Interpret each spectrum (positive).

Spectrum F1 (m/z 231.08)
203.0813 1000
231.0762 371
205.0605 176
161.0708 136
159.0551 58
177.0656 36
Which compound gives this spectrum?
Probably not a sample metabolite as such: calcium adduct ion, CaC11H15N2O+. It comes off at 4.3 min.

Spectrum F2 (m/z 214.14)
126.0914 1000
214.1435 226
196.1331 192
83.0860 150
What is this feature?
No confident formula. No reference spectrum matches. It comes off at 3.3 min.

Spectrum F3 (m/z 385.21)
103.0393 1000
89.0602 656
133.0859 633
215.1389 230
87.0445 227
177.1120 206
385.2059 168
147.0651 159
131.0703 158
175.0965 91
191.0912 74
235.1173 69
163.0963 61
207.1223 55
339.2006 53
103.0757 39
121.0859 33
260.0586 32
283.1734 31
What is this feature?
Fragments with one fitting formula: 133.0859 C6H13O3+, 131.0703 C6H11O3+, 103.0393 C4H7O3+, 89.0602 C4H9O2+, 87.0445 C4H7O2+. Possible markers: 133.0859 (polyethylene glycol unit), 89.0602 (polyethylene glycol unit). No confident formula. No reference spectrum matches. It comes off at 3.2 min.

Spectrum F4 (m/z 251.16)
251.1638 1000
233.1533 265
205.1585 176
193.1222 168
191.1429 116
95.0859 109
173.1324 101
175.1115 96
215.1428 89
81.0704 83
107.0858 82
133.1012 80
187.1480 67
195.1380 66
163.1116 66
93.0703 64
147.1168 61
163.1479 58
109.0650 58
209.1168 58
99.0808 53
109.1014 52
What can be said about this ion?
Fragments with one fitting formula: 109.1014 C8H13+, 99.0808 C6H11O+, 95.0859 C7H11+, 93.0703 C7H9+, 81.0704 C6H9+. No confident formula. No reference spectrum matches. It comes off at 3.2 min.

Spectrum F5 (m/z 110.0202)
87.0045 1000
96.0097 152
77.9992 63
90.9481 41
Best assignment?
Probably not a sample metabolite as such: magnesium adduct ion, MgC2H4N3O+. It comes off at 4.2 min.

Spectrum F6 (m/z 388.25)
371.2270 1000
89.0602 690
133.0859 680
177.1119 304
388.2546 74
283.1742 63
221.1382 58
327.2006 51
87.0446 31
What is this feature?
Fragments with one fitting formula: 133.0859 C6H13O3+, 89.0602 C4H9O2+. Possible markers: 133.0859 (polyethylene glycol unit), 89.0602 (polyethylene glycol unit). No confident formula. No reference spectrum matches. It comes off at 3.2 min.

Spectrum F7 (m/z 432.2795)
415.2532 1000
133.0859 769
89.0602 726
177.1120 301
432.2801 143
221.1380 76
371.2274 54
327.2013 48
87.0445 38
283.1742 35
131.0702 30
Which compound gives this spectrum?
Fragments with one fitting formula: 133.0859 C6H13O3+, 89.0602 C4H9O2+. Possible markers: 133.0859 (polyethylene glycol unit), 89.0602 (polyethylene glycol unit). No confident formula. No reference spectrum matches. It comes off at 3.2 min.

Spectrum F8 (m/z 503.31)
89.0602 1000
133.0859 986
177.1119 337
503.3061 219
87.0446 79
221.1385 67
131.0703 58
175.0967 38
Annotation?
Fragments with one fitting formula: 133.0859 C6H13O3+, 131.0703 C6H11O3+, 89.0602 C4H9O2+, 87.0446 C4H7O2+. Possible markers: 133.0859 (polyethylene glycol unit), 89.0602 (polyethylene glycol unit). No confident formula. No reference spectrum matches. It comes off at 3.3 min.

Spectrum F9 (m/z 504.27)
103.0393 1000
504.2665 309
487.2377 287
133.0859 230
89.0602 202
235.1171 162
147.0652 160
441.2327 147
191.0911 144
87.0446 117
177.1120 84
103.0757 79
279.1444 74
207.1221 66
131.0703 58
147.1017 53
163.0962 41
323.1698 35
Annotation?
Fragments with one fitting formula: 147.1017 C7H15O3+, 133.0859 C6H13O3+, 131.0703 C6H11O3+, 103.0757 C5H11O2+, 103.0393 C4H7O3+, 89.0602 C4H9O2+, 87.0446 C4H7O2+. Possible markers: 133.0859 (polyethylene glycol unit), 89.0602 (polyethylene glycol unit). No confident formula. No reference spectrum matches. It comes off at 4.4 min.

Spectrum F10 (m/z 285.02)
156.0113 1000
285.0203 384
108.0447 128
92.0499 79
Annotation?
Fragments with one fitting formula: 92.0499 C6H6N+. No confident formula. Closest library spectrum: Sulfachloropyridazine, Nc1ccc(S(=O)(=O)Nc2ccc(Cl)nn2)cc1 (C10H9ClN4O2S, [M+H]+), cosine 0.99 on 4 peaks; too weak to name it. It comes off at 3.5 min.

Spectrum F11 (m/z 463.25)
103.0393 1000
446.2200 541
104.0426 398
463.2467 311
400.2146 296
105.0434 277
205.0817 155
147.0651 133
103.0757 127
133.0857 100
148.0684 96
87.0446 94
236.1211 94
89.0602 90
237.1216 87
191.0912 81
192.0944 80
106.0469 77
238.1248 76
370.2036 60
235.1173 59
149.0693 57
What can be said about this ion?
Fragments with one fitting formula: 133.0857 C6H13O3+, 103.0757 C5H11O2+, 103.0393 C4H7O3+, 89.0602 C4H9O2+, 87.0446 C4H7O2+. No confident formula. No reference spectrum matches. It comes off at 3.1 min.

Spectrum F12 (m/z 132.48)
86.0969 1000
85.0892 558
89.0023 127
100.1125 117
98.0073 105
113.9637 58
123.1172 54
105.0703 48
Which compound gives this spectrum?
No confident formula. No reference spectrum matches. It comes off at 4.5 min.

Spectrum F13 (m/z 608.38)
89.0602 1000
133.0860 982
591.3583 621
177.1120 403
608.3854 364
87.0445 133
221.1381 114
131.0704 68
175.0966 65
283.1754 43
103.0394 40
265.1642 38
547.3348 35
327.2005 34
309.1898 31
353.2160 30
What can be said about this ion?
Fragments with one fitting formula: 133.0860 C6H13O3+, 131.0704 C6H11O3+, 89.0602 C4H9O2+, 87.0445 C4H7O2+. Possible markers: 133.0860 (polyethylene glycol unit), 89.0602 (polyethylene glycol unit). No confident formula. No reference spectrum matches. It comes off at 3.5 min.

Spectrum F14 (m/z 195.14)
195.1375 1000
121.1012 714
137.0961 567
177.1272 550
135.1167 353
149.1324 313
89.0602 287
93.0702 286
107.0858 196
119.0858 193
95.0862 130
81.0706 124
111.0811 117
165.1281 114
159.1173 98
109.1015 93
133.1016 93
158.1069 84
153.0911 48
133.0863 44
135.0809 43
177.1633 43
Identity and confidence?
Fragments with one fitting formula: 165.1281 C11H17O+, 135.0809 C9H11O+, 133.1016 C10H13+, 121.1012 C9H13+, 119.0858 C9H11+, 111.0811 C7H11O+, 109.1015 C8H13+, 107.0858 C8H11+, 95.0862 C7H11+, 93.0702 C7H9+, 89.0602 C4H9O2+. Possible markers: 89.0602 (polyethylene glycol unit). No confident formula. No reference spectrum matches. It comes off at 4.5 min.

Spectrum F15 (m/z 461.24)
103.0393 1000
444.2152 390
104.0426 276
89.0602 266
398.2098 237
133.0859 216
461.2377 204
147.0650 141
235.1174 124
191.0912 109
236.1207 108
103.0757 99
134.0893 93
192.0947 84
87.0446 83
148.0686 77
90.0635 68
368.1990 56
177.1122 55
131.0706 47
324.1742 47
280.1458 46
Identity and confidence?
Fragments with one fitting formula: 133.0859 C6H13O3+, 103.0757 C5H11O2+, 103.0393 C4H7O3+, 89.0602 C4H9O2+, 87.0446 C4H7O2+. Possible markers: 133.0859 (polyethylene glycol unit), 89.0602 (polyethylene glycol unit). No confident formula. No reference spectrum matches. It comes off at 3.2 min.

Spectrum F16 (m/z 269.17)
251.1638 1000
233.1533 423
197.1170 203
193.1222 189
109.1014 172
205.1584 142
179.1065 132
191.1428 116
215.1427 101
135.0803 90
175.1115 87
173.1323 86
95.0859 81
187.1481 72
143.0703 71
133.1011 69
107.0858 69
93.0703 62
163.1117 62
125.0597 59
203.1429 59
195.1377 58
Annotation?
Fragments with one fitting formula: 163.1117 C11H15O+, 135.0803 C9H11O+, 133.1011 C10H13+, 109.1014 C8H13+, 107.0858 C8H11+, 95.0859 C7H11+, 93.0703 C7H9+. No confident formula. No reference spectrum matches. It comes off at 3.2 min.

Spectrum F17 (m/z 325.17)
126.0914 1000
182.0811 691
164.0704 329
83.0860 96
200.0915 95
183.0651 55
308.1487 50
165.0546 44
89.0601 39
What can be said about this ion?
Fragments with one fitting formula: 126.0914 C7H12NO+, 83.0860 C6H11+. No confident formula. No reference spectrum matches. It comes off at 3.4 min.

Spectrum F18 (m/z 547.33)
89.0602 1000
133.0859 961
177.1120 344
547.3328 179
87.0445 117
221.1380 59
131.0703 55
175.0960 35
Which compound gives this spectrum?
Fragments with one fitting formula: 133.0859 C6H13O3+, 131.0703 C6H11O3+, 89.0602 C4H9O2+, 87.0445 C4H7O2+. Possible markers: 133.0859 (polyethylene glycol unit), 89.0602 (polyethylene glycol unit). No confident formula. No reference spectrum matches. It comes off at 3.4 min.

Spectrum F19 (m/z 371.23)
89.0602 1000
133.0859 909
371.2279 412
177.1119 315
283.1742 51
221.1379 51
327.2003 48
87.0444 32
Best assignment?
Fragments with one fitting formula: 133.0859 C6H13O3+, 89.0602 C4H9O2+. Possible markers: 133.0859 (polyethylene glycol unit), 89.0602 (polyethylene glycol unit). No confident formula. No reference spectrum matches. It comes off at 3.1 min.

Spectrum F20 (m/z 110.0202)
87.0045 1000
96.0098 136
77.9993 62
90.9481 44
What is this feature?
Probably not a sample metabolite as such: magnesium adduct ion, MgC2H4N3O+. It comes off at 4.5 min.

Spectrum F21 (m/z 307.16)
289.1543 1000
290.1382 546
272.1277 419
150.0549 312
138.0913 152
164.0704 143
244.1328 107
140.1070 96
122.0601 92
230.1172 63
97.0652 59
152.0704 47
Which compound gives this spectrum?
Fragments with one fitting formula: 140.1070 C8H14NO+, 138.0913 C8H12NO+, 122.0601 C7H8NO+, 97.0652 C6H9O+. No confident formula. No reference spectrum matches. It comes off at 3.9 min.

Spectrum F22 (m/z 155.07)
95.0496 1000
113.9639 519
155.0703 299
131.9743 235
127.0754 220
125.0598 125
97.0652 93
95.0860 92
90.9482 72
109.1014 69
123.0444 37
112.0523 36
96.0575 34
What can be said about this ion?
Fragments with one fitting formula: 127.0754 C7H11O2+, 125.0598 C7H9O2+, 97.0652 C6H9O+, 95.0860 C7H11+, 95.0496 C6H7O+. No confident formula. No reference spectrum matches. It comes off at 4.4 min.

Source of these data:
Species: Homo sapiens
MS platform: Q Exactive
Method: Q Exactive
Material: feces
Title: AMG SeedGrant
